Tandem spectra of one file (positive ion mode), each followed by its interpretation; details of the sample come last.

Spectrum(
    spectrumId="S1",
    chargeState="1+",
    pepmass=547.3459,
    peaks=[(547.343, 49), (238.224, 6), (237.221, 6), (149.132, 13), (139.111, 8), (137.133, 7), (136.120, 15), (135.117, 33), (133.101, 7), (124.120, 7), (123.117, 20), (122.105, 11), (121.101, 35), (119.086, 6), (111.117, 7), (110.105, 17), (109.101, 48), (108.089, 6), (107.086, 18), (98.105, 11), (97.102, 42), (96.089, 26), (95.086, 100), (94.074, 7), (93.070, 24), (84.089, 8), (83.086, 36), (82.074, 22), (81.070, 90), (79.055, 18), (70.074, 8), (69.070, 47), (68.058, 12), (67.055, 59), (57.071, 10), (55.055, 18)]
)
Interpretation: Candidate ion formulas, none certain: C28H51O10+ 0.16. Small ions: 149.132 C11H17+, 137.133 C10H17+, 135.117 C10H15+, 133.101 C10H13+, 123.117 C9H15+, 121.101 C9H13+, 119.086 C9H11+, 111.117 C8H15+, 109.101 C8H13+, 107.086 C8H11+, 97.102 C7H13+, 95.086 C7H11+, 93.070 C7H9+, 83.086 C6H11+, 81.070 C6H9+, 79.055 C6H7+, 69.070 C5H9+, 67.055 C5H7+, 57.071 C4H9+, 55.055 C4H7+. RT 53.0 min.

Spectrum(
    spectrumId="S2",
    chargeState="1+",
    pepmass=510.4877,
    peaks=[(254.248, 16, "C16H32NO+"), (237.241, 8), (236.237, 100, "C16H30N+"), (224.237, 12)]
)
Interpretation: Likely the lipid Cer 32:1;O2 (C32H63NO3, [M+H]+). Confidence 0.84. RT 53.0 min.

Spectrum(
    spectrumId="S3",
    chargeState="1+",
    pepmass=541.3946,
    peaks=[(477.309, 14), (133.086, 6, "C6H13O3+"), (117.091, 20, "C6H13O2+"), (109.101, 5, "C8H13+"), (104.107, 6), (101.060, 21, "C5H9O2+"), (95.086, 6, "C7H11+"), (90.977, 7), (89.060, 8, "C4H9O2+"), (86.097, 3), (81.070, 9, "C6H9+"), (67.055, 3), (66.910, 14), (59.050, 100, "C3H7O+"), (57.034, 7, "C3H5O+")]
)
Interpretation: Likely PPG (9), CC(O)COC(C)COC(C)COC(C)COC(C)COC(C)COC(C)COC(C)COC(C)CO (C27H56O10, [M+H]+). Likely class: Organooxygen compounds. Confidence 0.70. RT 53.1 min.
Ranked candidates for C27H56O10 [M+H]+: PPG (9), CC(O)COC(C)COC(C)COC(C)COC(C)COC(C)COC(C)COC(C)COC(C)CO: 70% | not listed: 30%

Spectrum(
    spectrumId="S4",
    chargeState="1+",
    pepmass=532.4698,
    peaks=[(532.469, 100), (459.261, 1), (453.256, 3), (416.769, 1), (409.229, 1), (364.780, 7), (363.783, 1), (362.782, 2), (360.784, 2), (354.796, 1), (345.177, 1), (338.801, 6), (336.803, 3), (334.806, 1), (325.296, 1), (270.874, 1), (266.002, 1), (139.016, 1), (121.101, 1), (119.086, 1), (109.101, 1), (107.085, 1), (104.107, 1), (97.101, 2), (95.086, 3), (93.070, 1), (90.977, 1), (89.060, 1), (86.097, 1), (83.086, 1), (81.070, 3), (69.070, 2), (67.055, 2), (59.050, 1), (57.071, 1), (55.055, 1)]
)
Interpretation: Composition C32H63NNaO3+; not identified further. This ion alone may not settle the call. RT 53.1 min.

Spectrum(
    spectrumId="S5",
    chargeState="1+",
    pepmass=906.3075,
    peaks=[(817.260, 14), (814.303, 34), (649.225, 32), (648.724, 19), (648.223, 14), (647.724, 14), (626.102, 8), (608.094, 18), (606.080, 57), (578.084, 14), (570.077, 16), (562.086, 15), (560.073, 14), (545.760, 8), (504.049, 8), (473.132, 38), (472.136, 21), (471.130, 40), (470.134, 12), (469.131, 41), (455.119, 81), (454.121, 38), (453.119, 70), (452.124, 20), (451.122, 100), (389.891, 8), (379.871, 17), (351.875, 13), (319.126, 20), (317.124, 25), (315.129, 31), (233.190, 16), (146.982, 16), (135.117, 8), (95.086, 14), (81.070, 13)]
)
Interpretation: Small ions: 135.117 C10H15+, 95.086 C7H11+, 81.070 C6H9+. RT 53.1 min.

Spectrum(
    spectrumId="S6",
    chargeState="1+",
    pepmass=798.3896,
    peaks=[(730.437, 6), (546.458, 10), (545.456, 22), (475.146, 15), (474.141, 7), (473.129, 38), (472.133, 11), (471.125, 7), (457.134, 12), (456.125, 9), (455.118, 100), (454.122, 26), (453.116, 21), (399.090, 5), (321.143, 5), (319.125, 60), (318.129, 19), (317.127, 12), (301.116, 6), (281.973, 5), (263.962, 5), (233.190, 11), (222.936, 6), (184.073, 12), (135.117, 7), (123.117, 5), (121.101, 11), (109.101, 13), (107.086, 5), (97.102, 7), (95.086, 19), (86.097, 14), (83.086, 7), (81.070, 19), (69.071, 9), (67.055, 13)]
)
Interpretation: Small ions: 123.117 C9H15+, 121.101 C9H13+, 109.101 C8H13+, 107.086 C8H11+, 97.102 C7H13+, 95.086 C7H11+, 86.097 C5H12N+, 83.086 C6H11+, 81.070 C6H9+, 69.071 C5H9+, 67.055 C5H7+. RT 53.1 min.

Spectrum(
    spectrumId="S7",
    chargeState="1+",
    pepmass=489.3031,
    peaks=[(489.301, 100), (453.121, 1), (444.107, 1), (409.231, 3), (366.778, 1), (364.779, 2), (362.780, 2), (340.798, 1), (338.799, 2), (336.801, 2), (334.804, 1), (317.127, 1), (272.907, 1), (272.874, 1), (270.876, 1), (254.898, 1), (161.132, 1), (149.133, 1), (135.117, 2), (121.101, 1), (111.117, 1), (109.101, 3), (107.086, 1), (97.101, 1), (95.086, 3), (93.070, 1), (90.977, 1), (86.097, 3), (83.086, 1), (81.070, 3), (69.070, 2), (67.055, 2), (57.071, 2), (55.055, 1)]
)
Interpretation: Small ions: 161.132 C12H17+, 149.133 C11H17+, 121.101 C9H13+, 111.117 C8H15+, 109.101 C8H13+, 107.086 C8H11+, 97.101 C7H13+, 95.086 C7H11+, 93.070 C7H9+, 86.097 C5H12N+, 83.086 C6H11+, 81.070 C6H9+, 69.070 C5H9+, 67.055 C5H7+, 57.071 C4H9+, 55.055 C4H7+. Often a marker: 86.097 (leucine or isoleucine immonium); isomers are possible. RT 53.2 min.

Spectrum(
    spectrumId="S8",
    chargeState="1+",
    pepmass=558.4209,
    peaks=[(175.134, 4), (117.091, 33, "C6H13O2+"), (115.075, 3), (95.086, 4), (86.097, 5), (81.070, 10, "C6H9+"), (69.071, 8, "C5H9+"), (59.050, 100, "C3H7O+"), (57.071, 3), (57.034, 10, "C3H5O+")]
)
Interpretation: Tentatively PPG (9), CC(O)COC(C)COC(C)COC(C)COC(C)COC(C)COC(C)COC(C)COC(C)CO (C27H56O10, [M+NH4]+). Likely class: Organooxygen compounds. Confidence 0.57. RT 53.3 min.
Ranked candidates for C27H56O10 [M+NH4]+: PPG (9), CC(O)COC(C)COC(C)COC(C)COC(C)COC(C)COC(C)COC(C)COC(C)CO: 57% | not listed: 43%

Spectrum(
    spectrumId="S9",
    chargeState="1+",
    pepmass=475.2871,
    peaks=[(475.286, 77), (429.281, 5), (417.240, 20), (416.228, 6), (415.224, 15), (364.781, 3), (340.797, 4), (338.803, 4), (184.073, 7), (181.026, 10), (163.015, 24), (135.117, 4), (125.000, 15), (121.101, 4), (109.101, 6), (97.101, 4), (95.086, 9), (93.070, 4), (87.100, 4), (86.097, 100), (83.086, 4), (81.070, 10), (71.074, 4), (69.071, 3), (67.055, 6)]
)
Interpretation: Small ions: 109.101 C8H13+, 95.086 C7H11+, 86.097 C5H12N+, 81.070 C6H9+, 67.055 C5H7+. RT 53.3 min.

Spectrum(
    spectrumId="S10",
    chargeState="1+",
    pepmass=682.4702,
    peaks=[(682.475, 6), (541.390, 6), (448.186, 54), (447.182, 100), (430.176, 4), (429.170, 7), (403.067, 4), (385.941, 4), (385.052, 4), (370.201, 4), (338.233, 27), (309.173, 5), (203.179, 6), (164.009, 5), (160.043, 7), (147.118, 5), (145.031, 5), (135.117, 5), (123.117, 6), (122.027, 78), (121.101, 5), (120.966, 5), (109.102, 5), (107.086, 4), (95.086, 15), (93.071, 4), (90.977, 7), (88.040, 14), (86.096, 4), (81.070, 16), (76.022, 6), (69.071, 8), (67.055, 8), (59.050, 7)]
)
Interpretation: Small ions: 123.117 C9H15+, 109.102 C8H13+, 95.086 C7H11+, 88.040 C3H6NO2+, 81.070 C6H9+, 69.071 C5H9+, 67.055 C5H7+. RT 53.4 min.

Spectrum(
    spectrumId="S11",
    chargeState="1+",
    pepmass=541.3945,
    peaks=[(117.091, 21, "C6H13O2+"), (104.107, 3), (101.060, 18, "C5H9O2+"), (95.086, 7, "C7H11+"), (90.977, 5), (89.060, 7, "C4H9O2+"), (81.070, 6, "C6H9+"), (71.086, 3), (67.055, 6, "C5H7+"), (59.050, 100, "C3H7O+"), (57.071, 6, "C4H9+"), (57.034, 8, "C3H5O+")]
)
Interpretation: Likely PPG (9), CC(O)COC(C)COC(C)COC(C)COC(C)COC(C)COC(C)COC(C)COC(C)CO (C27H56O10, [M+H]+). Likely class: Organooxygen compounds. Confidence 0.71. RT 53.4 min.
Ranked candidates for C27H56O10 [M+H]+: PPG (9), CC(O)COC(C)COC(C)COC(C)COC(C)COC(C)COC(C)COC(C)COC(C)CO: 71% | not listed: 29%

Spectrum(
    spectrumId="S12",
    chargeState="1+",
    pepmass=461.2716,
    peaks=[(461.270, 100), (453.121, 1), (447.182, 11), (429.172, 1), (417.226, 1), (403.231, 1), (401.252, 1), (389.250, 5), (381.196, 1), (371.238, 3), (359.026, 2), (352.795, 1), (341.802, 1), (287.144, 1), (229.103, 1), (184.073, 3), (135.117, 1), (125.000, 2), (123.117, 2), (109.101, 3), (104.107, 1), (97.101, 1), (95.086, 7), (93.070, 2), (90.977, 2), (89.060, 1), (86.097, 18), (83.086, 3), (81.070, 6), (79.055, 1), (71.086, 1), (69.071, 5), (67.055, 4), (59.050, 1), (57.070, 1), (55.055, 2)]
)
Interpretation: Small ions: 123.117 C9H15+, 109.101 C8H13+, 104.107 C5H14NO+, 95.086 C7H11+, 93.070 C7H9+, 89.060 C4H9O2+, 86.097 C5H12N+, 83.086 C6H11+, 81.070 C6H9+, 79.055 C6H7+, 71.086 C5H11+, 67.055 C5H7+, 57.070 C4H9+, 55.055 C4H7+. RT 53.5 min.

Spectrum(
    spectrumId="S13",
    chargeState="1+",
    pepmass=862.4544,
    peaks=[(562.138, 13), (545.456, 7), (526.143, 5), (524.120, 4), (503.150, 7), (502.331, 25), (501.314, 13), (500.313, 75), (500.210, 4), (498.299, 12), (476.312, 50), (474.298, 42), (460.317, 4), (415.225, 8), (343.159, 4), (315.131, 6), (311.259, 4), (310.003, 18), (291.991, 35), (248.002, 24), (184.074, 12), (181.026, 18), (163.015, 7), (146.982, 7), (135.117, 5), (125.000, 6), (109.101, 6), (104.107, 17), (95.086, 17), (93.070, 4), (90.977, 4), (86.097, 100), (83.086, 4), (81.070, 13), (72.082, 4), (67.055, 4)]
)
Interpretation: Small ions: 135.117 C10H15+, 109.101 C8H13+, 104.107 C5H14NO+, 95.086 C7H11+, 86.097 C5H12N+, 81.070 C6H9+. Often a marker: 104.107 (choline); isomers are possible. RT 53.6 min.

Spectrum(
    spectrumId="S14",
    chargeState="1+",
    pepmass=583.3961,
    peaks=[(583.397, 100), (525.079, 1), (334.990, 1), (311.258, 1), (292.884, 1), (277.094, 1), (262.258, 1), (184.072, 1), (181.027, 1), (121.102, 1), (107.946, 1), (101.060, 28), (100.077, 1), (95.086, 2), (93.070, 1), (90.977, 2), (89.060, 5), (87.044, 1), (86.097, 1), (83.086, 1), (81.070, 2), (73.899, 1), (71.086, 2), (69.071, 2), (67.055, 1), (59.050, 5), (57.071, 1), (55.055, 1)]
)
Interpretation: Small ions: 101.060 C5H9O2+, 95.086 C7H11+, 89.060 C4H9O2+, 81.070 C6H9+, 71.086 C5H11+, 69.071 C5H9+, 59.050 C3H7O+. Often a marker: 89.060 (polyethylene glycol unit); isomers are possible. RT 53.6 min.

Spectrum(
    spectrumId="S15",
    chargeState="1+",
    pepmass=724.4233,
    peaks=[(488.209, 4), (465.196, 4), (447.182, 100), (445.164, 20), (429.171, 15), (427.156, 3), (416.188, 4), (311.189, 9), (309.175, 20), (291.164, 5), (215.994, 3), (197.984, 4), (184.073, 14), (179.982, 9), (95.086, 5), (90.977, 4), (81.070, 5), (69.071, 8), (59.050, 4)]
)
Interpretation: Small ions: 95.086 C7H11+, 69.071 C5H9+. RT 53.6 min.

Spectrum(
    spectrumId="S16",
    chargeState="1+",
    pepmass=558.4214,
    peaks=[(439.338, 3), (362.783, 4), (175.133, 4, "C9H19O3+"), (117.091, 34, "C6H13O2+"), (115.076, 3), (81.071, 6, "C6H9+"), (59.050, 100, "C3H7O+"), (57.034, 5, "C3H5O+"), (55.055, 3)]
)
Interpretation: Tentatively PPG (9), CC(O)COC(C)COC(C)COC(C)COC(C)COC(C)COC(C)COC(C)COC(C)CO (C27H56O10, [M+NH4]+). Likely class: Organooxygen compounds. Confidence 0.58. RT 53.7 min.
Ranked candidates for C27H56O10 [M+NH4]+: PPG (9), CC(O)COC(C)COC(C)COC(C)COC(C)COC(C)COC(C)COC(C)COC(C)CO: 58% | not listed: 42%

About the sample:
Species: Bathymodiolus childressi
MS platform: Q Exactive
Preparation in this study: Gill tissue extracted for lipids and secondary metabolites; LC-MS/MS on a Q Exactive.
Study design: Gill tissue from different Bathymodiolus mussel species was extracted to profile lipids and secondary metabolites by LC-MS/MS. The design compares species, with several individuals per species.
This injection: material: gill tissue
Project: Bathymodiolus comp
Repository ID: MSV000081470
